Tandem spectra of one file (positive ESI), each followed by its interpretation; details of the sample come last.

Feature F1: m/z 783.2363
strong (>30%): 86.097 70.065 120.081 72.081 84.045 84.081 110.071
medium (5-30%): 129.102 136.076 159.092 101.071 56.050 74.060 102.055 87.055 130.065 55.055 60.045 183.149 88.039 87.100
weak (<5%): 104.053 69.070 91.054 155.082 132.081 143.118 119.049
Fragments with one fitting formula: 159.092 C10H11N2+, 136.076 C8H10NO+, 130.065 C9H8N+, 129.102 C6H13N2O+, 120.081 C8H10N+, 110.071 C5H8N3+, 102.055 C4H8NO2+, 101.071 C4H9N2O+, 88.039 C3H6NO2+, 87.055 C3H7N2O+, 86.097 C5H12N+, 84.081 C5H10N+, 84.045 C4H6NO+, 74.060 C3H8NO+, 72.081 C4H10N+, 70.065 C4H8N+, 60.045 C2H6NO+, 56.050 C3H6N+, 55.055 C4H7+. Observed at 4.7 min.

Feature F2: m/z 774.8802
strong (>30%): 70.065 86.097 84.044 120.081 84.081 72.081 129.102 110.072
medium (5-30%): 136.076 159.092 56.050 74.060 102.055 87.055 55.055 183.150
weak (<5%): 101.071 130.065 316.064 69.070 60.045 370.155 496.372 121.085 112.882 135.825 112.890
Fragments with one fitting formula: 159.092 C10H11N2+, 136.076 C8H10NO+, 129.102 C6H13N2O+, 120.081 C8H10N+, 110.072 C5H8N3+, 102.055 C4H8NO2+, 87.055 C3H7N2O+, 86.097 C5H12N+, 84.081 C5H10N+, 84.044 C4H6NO+, 74.060 C3H8NO+, 72.081 C4H10N+, 70.065 C4H8N+, 56.050 C3H6N+, 55.055 C4H7+. Observed at 4.5 min.

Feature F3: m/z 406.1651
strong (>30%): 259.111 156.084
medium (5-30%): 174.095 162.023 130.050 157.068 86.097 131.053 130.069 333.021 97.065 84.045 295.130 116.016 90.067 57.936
Fragments with one fitting formula: 130.050 C5H8NO3+, 97.065 C6H9O+, 86.097 C5H12N+, 84.045 C4H6NO+. Observed at 2.3 min.

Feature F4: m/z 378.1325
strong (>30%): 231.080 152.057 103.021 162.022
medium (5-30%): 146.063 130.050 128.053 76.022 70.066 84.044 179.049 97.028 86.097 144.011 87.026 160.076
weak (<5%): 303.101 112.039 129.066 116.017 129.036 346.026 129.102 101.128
Fragments with one fitting formula: 130.050 C5H8NO3+, 97.028 C5H5O2+, 86.097 C5H12N+, 84.044 C4H6NO+, 70.066 C4H8N+. Observed at 0.5 min.

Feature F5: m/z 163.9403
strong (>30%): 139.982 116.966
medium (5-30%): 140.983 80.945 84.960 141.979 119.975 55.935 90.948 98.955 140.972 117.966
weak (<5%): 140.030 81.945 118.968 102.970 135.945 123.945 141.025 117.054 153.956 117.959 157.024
Reads as inorganic or metal-containing ion. Observed at 0.1 min.

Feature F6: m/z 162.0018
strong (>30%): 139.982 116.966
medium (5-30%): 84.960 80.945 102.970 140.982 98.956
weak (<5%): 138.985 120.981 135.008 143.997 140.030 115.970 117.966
Reads as inorganic or metal-containing ion. Observed at 1.7 min.

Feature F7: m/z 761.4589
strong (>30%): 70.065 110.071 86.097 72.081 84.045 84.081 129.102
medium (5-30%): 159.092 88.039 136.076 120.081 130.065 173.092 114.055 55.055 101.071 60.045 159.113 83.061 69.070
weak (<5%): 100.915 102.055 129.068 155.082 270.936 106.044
Fragments with one fitting formula: 173.092 C7H13N2O3+, 159.113 C7H15N2O2+, 159.092 C10H11N2+, 136.076 C8H10NO+, 130.065 C9H8N+, 129.102 C6H13N2O+, 120.081 C8H10N+, 114.055 C5H8NO2+, 110.071 C5H8N3+, 101.071 C4H9N2O+, 88.039 C3H6NO2+, 86.097 C5H12N+, 84.081 C5H10N+, 84.045 C4H6NO+, 83.061 C4H7N2+, 72.081 C4H10N+, 70.065 C4H8N+, 69.070 C5H9+, 60.045 C2H6NO+, 55.055 C4H7+. Observed at 4.0 min.

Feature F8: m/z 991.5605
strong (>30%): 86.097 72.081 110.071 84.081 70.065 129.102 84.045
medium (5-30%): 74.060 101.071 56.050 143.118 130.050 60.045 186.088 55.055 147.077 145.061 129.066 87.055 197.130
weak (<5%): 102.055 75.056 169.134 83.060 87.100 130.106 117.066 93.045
Fragments with one fitting formula: 147.077 C5H11N2O3+, 145.061 C5H9N2O3+, 143.118 C7H15N2O+, 130.050 C5H8NO3+, 129.102 C6H13N2O+, 129.066 C5H9N2O2+, 110.071 C5H8N3+, 101.071 C4H9N2O+, 87.055 C3H7N2O+, 86.097 C5H12N+, 84.081 C5H10N+, 84.045 C4H6NO+, 74.060 C3H8NO+, 72.081 C4H10N+, 70.065 C4H8N+, 60.045 C2H6NO+, 56.050 C3H6N+, 55.055 C4H7+. Observed at 3.5 min.

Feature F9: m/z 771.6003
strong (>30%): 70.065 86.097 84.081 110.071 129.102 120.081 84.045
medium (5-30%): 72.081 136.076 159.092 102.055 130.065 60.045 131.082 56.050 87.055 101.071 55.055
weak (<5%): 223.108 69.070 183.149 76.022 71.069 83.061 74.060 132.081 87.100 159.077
Fragments with one fitting formula: 159.092 C10H11N2+, 136.076 C8H10NO+, 131.082 C5H11N2O2+, 130.065 C9H8N+, 129.102 C6H13N2O+, 120.081 C8H10N+, 110.071 C5H8N3+, 102.055 C4H8NO2+, 101.071 C4H9N2O+, 87.055 C3H7N2O+, 86.097 C5H12N+, 84.081 C5H10N+, 84.045 C4H6NO+, 72.081 C4H10N+, 70.065 C4H8N+, 60.045 C2H6NO+, 56.050 C3H6N+, 55.055 C4H7+. Observed at 4.5 min.

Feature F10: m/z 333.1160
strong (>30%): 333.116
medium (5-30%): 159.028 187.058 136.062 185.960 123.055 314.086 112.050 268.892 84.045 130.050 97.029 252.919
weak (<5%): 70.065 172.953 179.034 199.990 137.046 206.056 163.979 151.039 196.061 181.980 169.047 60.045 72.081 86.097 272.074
Mass differences fit C6H10O4 to 187.058. Fragments with one fitting formula: 137.046 C5H5N4O+, 136.062 C5H6N5+, 130.050 C5H8NO3+, 123.055 C6H7N2O+, 112.050 C4H6N3O+, 97.029 C5H5O2+, 86.097 C5H12N+, 84.045 C4H6NO+, 72.081 C4H10N+, 70.065 C4H8N+, 60.045 C2H6NO+. Observed at 0.3 min.

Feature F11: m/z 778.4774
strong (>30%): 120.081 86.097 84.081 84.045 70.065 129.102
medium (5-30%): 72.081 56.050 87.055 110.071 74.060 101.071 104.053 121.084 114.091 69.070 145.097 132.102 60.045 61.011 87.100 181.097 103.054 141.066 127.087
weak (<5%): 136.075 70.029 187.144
Fragments with one fitting formula: 145.097 C6H13N2O2+, 141.066 C6H9N2O2+, 132.102 C6H14NO2+, 129.102 C6H13N2O+, 127.087 C6H11N2O+, 120.081 C8H10N+, 114.091 C6H12NO+, 110.071 C5H8N3+, 103.054 C8H7+, 101.071 C4H9N2O+, 87.055 C3H7N2O+, 86.097 C5H12N+, 84.081 C5H10N+, 84.045 C4H6NO+, 74.060 C3H8NO+, 72.081 C4H10N+, 70.065 C4H8N+, 69.070 C5H9+, 60.045 C2H6NO+, 56.050 C3H6N+. Observed at 4.1 min.

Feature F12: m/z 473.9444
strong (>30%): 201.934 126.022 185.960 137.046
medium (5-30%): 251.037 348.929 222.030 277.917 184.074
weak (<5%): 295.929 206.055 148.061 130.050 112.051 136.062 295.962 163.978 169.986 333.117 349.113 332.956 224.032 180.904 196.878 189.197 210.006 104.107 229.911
Reads as inorganic or metal-containing ion. This scan alone may not settle the call. Observed at 0.3 min.

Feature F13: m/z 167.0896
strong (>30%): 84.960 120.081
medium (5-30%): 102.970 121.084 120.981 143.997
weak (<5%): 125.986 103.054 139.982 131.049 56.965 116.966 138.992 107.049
Ion formula C9H12NO2+; adduct and structure open. The selected precursor is its M+1 isotope peak. Observed at 0.7 min.

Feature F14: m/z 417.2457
strong (>30%): 86.096 [C5H12N+] 417.247 [C17H33N6O6+ precursor] 175.119 [C6H15N4O2+]
medium (5-30%): 158.092 [C6H12N3O2+] 156.113 [C7H14N3O+] 70.065 [C4H8N+] 69.070 [C5H9+] 350.841 271.176 305.154 234.016 60.056
weak (<5%): 58.925
Likely formula C17H32N6O6 ([M+H]+, ion C17H33N6O6+). Class: Polypeptides. Observed at 0.6 min.
Structure candidates for C17H32N6O6 [M+H]+, most likely first: glutamylleucylarginine, CC(C)CC(NC(=O)C(N)CCC(=O)O)C(=O)NC(CCCN=C(N)N)C(=O)O (0.09) | CC(C)CC(NC(=O)CCC(N)C(=O)O)C(=O)NC(CCCN=C(N)N)C(=O)O (0.06) | leucylglutamylarginine, CC(C)CC(N)C(=O)NC(CCC(=O)O)C(=O)NC(CCCN=C(N)N)C(=O)O (0.04) | other (0.81)

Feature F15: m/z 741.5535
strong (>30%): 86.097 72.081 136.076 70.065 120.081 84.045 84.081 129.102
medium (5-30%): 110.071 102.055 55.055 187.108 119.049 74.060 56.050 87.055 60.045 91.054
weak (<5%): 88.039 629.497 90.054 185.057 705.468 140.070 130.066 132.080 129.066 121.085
Fragments with one fitting formula: 136.076 C8H10NO+, 129.102 C6H13N2O+, 120.081 C8H10N+, 110.071 C5H8N3+, 102.055 C4H8NO2+, 91.054 C7H7+, 87.055 C3H7N2O+, 86.097 C5H12N+, 84.081 C5H10N+, 84.045 C4H6NO+, 74.060 C3H8NO+, 72.081 C4H10N+, 70.065 C4H8N+, 60.045 C2H6NO+, 56.050 C3H6N+, 55.055 C4H7+. Observed at 4.4 min.

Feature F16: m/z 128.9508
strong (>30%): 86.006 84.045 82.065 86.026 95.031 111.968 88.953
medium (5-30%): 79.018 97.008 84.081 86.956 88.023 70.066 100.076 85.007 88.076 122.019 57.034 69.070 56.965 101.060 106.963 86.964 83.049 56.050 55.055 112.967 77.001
Not annotated. Observed at 4.1 min.

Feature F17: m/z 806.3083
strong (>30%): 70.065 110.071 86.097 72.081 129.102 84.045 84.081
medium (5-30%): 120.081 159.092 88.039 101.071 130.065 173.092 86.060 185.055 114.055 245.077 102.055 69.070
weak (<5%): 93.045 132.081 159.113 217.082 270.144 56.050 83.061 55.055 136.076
Fragments with one fitting formula: 173.092 C7H13N2O3+, 159.092 C10H11N2+, 130.065 C9H8N+, 129.102 C6H13N2O+, 120.081 C8H10N+, 114.055 C5H8NO2+, 110.071 C5H8N3+, 102.055 C4H8NO2+, 101.071 C4H9N2O+, 88.039 C3H6NO2+, 86.097 C5H12N+, 86.060 C4H8NO+, 84.081 C5H10N+, 84.045 C4H6NO+, 72.081 C4H10N+, 70.065 C4H8N+, 69.070 C5H9+. Observed at 4.0 min.

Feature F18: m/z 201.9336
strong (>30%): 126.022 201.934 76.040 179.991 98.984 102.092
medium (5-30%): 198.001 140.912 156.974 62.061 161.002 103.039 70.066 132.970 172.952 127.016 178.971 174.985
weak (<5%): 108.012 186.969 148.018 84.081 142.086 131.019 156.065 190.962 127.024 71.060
Unassigned. Observed at 0.3 min.

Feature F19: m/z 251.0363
strong (>30%): 126.022 [C2H8NO3S+]
medium (5-30%): 122.027 [C3H8NO2S+] 84.045 [C4H6NO+] 118.086 130.050 119.090 108.011 [C2H6NO2S+]
weak (<5%): 85.029 188.038 134.118 153.041 76.022 234.043 142.032 105.000 120.091 87.032 116.070
Tentative composition C4H15N2O6S2+. Observed at 0.3 min.
